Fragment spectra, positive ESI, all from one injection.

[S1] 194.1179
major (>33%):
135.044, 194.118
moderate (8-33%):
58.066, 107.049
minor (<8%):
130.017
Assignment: Tentatively (4-carboxyphenyl)methyl-trimethylazanium, C[N+](C)(C)Cc1ccc(C(=O)O)cc1 or a related isomer (C11H16NO2, [M]+). Retention 967 s.
Structure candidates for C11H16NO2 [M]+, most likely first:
(4-carboxyphenyl)methyl-trimethylazanium, C[N+](C)(C)Cc1ccc(C(=O)O)cc1, p=42%
(3-carboxyphenyl)methyl-trimethylazanium, C[N+](C)(C)Cc1cccc(C(=O)O)c1, p=6%
something else, p=52%
Peak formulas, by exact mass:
58.066 C3H8N+
107.049 C7H7O+ (C4H9NO lost)
135.044 C8H7O2+ (C3H9N lost)
194.118 C11H16NO2+ precursor

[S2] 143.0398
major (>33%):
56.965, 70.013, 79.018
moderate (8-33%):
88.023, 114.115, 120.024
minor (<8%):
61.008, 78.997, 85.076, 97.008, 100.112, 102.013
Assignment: No confident formula. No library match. Retention 888 s.

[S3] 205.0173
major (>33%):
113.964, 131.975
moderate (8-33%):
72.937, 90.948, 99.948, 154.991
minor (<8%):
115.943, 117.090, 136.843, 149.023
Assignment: Likely inorganic or metal-containing ion. Retention 1107 s.

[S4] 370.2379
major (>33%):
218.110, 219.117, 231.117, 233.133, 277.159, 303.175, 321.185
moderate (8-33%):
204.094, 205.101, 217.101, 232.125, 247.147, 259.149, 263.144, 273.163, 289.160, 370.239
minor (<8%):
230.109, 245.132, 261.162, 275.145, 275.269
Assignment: C23H32NO3+; most likely C23H28O3 as [M+NH4]+. No structure assigned. Retention 1095 s.
Peak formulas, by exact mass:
259.149 C20H19+
277.159 C20H21O+ (C3H11NO2 lost)
289.160 C21H21O+ (C2H11NO2 lost)
303.175 C22H23O+ (CH9NO2 lost)
321.185 C22H25O2+ (CH7NO lost)
370.239 C23H32NO3+ precursor

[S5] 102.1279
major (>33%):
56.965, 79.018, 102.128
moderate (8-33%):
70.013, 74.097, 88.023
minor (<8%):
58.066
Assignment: Tentative composition C6H16N+. This spectrum alone may not be enough to confirm it. Much of the strong signal is not assigned to this ion. Retention 934 s.

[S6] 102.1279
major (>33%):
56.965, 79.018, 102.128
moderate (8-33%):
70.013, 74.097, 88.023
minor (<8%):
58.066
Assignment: Tentative composition C6H16N+. This spectrum alone may not be enough to confirm it. Much of the strong signal is not assigned to this ion. Retention 926 s.

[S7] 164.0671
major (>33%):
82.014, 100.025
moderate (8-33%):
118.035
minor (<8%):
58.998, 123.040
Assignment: Reads as magnesium adduct ion (MgC6H10N3O+). Retention 941 s.

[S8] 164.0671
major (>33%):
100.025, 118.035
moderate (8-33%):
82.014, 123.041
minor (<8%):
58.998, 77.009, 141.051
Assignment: Reads as magnesium adduct ion (MgC6H10N3O+). Retention 959 s.

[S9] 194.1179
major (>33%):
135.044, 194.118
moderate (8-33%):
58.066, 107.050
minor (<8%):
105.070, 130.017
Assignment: Tentatively (4-carboxyphenyl)methyl-trimethylazanium, C[N+](C)(C)Cc1ccc(C(=O)O)cc1 or a related isomer (C11H16NO2, [M]+). Retention 958 s.
Structure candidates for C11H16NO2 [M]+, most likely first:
(4-carboxyphenyl)methyl-trimethylazanium, C[N+](C)(C)Cc1ccc(C(=O)O)cc1, p=42%
(3-carboxyphenyl)methyl-trimethylazanium, C[N+](C)(C)Cc1cccc(C(=O)O)c1, p=6%
something else, p=52%
Peak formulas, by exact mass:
58.066 C3H8N+
105.070 C8H9+ (C3H7NO2 lost)
107.050 C7H7O+ (C4H9NO lost)
135.044 C8H7O2+ (C3H9N lost)
194.118 C11H16NO2+ precursor

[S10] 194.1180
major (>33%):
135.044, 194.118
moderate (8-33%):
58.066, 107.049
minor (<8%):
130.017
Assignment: Tentatively (4-carboxyphenyl)methyl-trimethylazanium, C[N+](C)(C)Cc1ccc(C(=O)O)cc1 or a related isomer (C11H16NO2, [M]+). Retention 941 s.
Structure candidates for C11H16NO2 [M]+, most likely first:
(4-carboxyphenyl)methyl-trimethylazanium, C[N+](C)(C)Cc1ccc(C(=O)O)cc1, p=42%
(3-carboxyphenyl)methyl-trimethylazanium, C[N+](C)(C)Cc1cccc(C(=O)O)c1, p=6%
something else, p=52%
Peak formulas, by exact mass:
58.066 C3H8N+
107.049 C7H7O+ (C4H9NO lost)
135.044 C8H7O2+ (C3H9N lost)
194.118 C11H16NO2+ precursor

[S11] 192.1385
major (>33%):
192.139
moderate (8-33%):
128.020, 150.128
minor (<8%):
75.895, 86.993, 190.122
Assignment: C12H18NO+; most likely C12H17NO as [M+H]+. No structure assigned. Retention 1001 s.

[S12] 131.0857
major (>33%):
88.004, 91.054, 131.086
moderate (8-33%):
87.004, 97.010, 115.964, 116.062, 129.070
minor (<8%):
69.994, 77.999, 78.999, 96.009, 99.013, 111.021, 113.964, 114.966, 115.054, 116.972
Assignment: Tentative composition C10H11+. Retention 1102 s.

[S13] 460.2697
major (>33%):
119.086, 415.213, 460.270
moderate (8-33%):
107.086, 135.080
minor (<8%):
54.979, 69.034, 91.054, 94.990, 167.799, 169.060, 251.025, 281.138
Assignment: Mass differences fit C2H7N to 415.213. Low-mass fragments fit 135.080 C9H11O+, 119.086 C9H11+, 107.086 C8H11+. No confident formula. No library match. Retention 1053 s.

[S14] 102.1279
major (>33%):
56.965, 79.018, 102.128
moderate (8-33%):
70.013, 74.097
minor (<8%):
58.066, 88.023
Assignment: Tentative composition C6H16N+. This spectrum alone may not be enough to confirm it. Much of the strong signal is not assigned to this ion. Retention 898 s.

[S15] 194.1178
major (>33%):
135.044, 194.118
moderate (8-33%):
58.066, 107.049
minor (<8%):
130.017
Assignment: Tentatively (4-carboxyphenyl)methyl-trimethylazanium, C[N+](C)(C)Cc1ccc(C(=O)O)cc1 or a related isomer (C11H16NO2, [M]+). Retention 908 s.
Structure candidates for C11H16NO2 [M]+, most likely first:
(4-carboxyphenyl)methyl-trimethylazanium, C[N+](C)(C)Cc1ccc(C(=O)O)cc1, p=42%
(3-carboxyphenyl)methyl-trimethylazanium, C[N+](C)(C)Cc1cccc(C(=O)O)c1, p=6%
something else, p=52%
Peak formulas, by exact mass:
58.066 C3H8N+
107.049 C7H7O+ (C4H9NO lost)
135.044 C8H7O2+ (C3H9N lost)
194.118 C11H16NO2+ precursor

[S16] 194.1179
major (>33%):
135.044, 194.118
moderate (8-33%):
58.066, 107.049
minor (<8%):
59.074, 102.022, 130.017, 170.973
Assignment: Tentatively (4-carboxyphenyl)methyl-trimethylazanium, C[N+](C)(C)Cc1ccc(C(=O)O)cc1 or a related isomer (C11H16NO2, [M]+). Retention 891 s.
Structure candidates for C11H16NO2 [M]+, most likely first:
(4-carboxyphenyl)methyl-trimethylazanium, C[N+](C)(C)Cc1ccc(C(=O)O)cc1, p=42%
(3-carboxyphenyl)methyl-trimethylazanium, C[N+](C)(C)Cc1cccc(C(=O)O)c1, p=6%
something else, p=52%
Peak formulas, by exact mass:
58.066 C3H8N+
107.049 C7H7O+ (C4H9NO lost)
135.044 C8H7O2+ (C3H9N lost)
194.118 C11H16NO2+ precursor

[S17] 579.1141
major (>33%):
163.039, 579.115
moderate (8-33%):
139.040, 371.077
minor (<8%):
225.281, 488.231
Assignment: Ranked ion formulas (unconfirmed): C29H23O13+ (85% of fragment height). If C29H23O13+: peaks explained: 371.077 C19H15O8+, 163.039 C9H7O3+, 139.040 C7H7O3+. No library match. Retention 895 s.

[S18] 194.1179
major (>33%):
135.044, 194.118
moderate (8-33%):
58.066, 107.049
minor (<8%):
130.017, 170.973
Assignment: Tentatively (4-carboxyphenyl)methyl-trimethylazanium, C[N+](C)(C)Cc1ccc(C(=O)O)cc1 or a related isomer (C11H16NO2, [M]+). Retention 916 s.
Structure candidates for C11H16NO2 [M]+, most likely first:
(4-carboxyphenyl)methyl-trimethylazanium, C[N+](C)(C)Cc1ccc(C(=O)O)cc1, p=42%
(3-carboxyphenyl)methyl-trimethylazanium, C[N+](C)(C)Cc1cccc(C(=O)O)c1, p=6%
something else, p=52%
Peak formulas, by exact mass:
58.066 C3H8N+
107.049 C7H7O+ (C4H9NO lost)
135.044 C8H7O2+ (C3H9N lost)
194.118 C11H16NO2+ precursor

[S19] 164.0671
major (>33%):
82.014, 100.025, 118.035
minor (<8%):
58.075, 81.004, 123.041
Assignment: Reads as magnesium adduct ion (MgC6H10N3O+). Retention 950 s.

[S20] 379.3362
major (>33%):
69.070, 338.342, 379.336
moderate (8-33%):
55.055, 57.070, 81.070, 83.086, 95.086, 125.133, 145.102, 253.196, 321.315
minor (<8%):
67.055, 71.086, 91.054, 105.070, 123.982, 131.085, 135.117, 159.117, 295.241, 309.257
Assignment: The ion is C28H43+. Likely class: Steroids and steroid derivatives. Retention 1096 s.
Peak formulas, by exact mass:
55.055 C4H7+
57.070 C4H9+
67.055 C5H7+
69.070 C5H9+
71.086 C5H11+
81.070 C6H9+
83.086 C6H11+
95.086 C7H11+
105.070 C8H9+
125.133 C9H17+
135.117 C10H15+
145.102 C11H13+
159.117 C12H15+
253.196 C19H25+
309.257 C23H33+ (C5H10 lost)
379.336 C28H43+ precursor

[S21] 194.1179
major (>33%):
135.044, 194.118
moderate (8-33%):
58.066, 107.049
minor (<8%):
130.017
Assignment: Tentatively (4-carboxyphenyl)methyl-trimethylazanium, C[N+](C)(C)Cc1ccc(C(=O)O)cc1 or a related isomer (C11H16NO2, [M]+). Retention 925 s.
Structure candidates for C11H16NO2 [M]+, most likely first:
(4-carboxyphenyl)methyl-trimethylazanium, C[N+](C)(C)Cc1ccc(C(=O)O)cc1, p=42%
(3-carboxyphenyl)methyl-trimethylazanium, C[N+](C)(C)Cc1cccc(C(=O)O)c1, p=6%
something else, p=52%
Peak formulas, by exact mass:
58.066 C3H8N+
107.049 C7H7O+ (C4H9NO lost)
135.044 C8H7O2+ (C3H9N lost)
194.118 C11H16NO2+ precursor

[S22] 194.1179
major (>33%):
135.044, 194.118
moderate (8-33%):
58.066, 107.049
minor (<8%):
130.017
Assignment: Tentatively (4-carboxyphenyl)methyl-trimethylazanium, C[N+](C)(C)Cc1ccc(C(=O)O)cc1 or a related isomer (C11H16NO2, [M]+). Retention 900 s.
Structure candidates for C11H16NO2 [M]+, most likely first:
(4-carboxyphenyl)methyl-trimethylazanium, C[N+](C)(C)Cc1ccc(C(=O)O)cc1, p=42%
(3-carboxyphenyl)methyl-trimethylazanium, C[N+](C)(C)Cc1cccc(C(=O)O)c1, p=6%
something else, p=52%
Peak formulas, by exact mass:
58.066 C3H8N+
107.049 C7H7O+ (C4H9NO lost)
135.044 C8H7O2+ (C3H9N lost)
194.118 C11H16NO2+ precursor

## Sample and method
Listed for the study as a whole: Eurotium cristatum, Cladosporium tenuissimum, Penicillium sp., Penicillium oxalicum
Medium: tea-based medium
Treatment: EGCG bioconversion by fungus
Method: Q Exactive
Title: 15 fungal isolates bioconversion EGCG
